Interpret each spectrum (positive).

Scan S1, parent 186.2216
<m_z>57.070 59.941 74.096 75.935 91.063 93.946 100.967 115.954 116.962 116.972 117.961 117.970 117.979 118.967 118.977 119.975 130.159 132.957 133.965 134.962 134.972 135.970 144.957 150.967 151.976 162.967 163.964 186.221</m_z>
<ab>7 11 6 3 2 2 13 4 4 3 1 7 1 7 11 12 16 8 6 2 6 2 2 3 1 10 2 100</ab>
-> Ion formula C12H28N+; adduct and structure open. RT 397 s.

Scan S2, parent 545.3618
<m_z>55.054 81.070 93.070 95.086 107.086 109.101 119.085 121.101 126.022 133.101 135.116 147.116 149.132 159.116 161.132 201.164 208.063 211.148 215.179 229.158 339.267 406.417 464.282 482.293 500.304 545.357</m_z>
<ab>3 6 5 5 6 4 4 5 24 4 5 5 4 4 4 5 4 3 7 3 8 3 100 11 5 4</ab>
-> Tentatively CC(CCCCC(=O)NCCS(=O)(=O)O)C1CCC2C3C(O)CC4CC(O)CCC4(C)C3CCC12C or a related isomer (C28H49NO6S, [M+NH4]+). Estimated probability 0.52. RT 399 s.
Assigned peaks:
- 81.070: C6H9+
- 93.070: C7H9+
- 95.086: C7H11+
- 107.086: C8H11+
- 109.101: C8H13+
- 119.085: C9H11+
- 121.101: C9H13+
- 126.022: C2H8NO3S+
- 133.101: C10H13+
- 135.116: C10H15+
- 147.116: C11H15+
- 149.132: C11H17+
- 159.116: C12H15+
- 161.132: C12H17+
- 201.164: C15H21+
- 208.063: C7H14NO4S+
- 215.179: C16H23+
- 464.282: C26H42NO4S+ loss of C2H11NO2
- 482.293: C26H44NO5S+ loss of C2H9NO
- 500.304: C26H46NO6S+ loss of C2H7N
- 545.357: precursor
Candidates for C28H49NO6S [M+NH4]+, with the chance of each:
- CCOC1CC2CC(O)CCC2(C)C2CCC3(C)C(C(C)CCC(=O)NCCS(=O)(=O)O)CCC3C12, p=24%
- CCOC1CCC2(C)C(C1)CC(O)C1C2CCC2(C)C(C(C)CCC(=O)NCCS(=O)(=O)O)CCC12, p=22%
- COC1CCC2(C)C(C1)CC(OC)C1C2CCC2(C)C(C(C)CCC(=O)NCCS(=O)(=O)O)CCC12, p=9%
- CC(CCCCC(=O)NCCS(=O)(=O)O)C1CCC2C3C(O)CC4CC(O)CCC4(C)C3CCC12C, p=4%
- other, p=41%

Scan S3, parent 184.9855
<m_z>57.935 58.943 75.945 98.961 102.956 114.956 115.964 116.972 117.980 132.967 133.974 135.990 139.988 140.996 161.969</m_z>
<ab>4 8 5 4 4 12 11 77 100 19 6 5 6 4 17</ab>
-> Reads as inorganic or metal-containing ion. Estimated probability 0.80. RT 397 s.

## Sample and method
Organism: Mus musculus
MS platform: Q Exactive
Genotype: wild type
Extract: 70% methanol
Material: gallbladder
Title: BAAT knockout mouse metabolome
Tags: Mouse, bile acid, BAAT
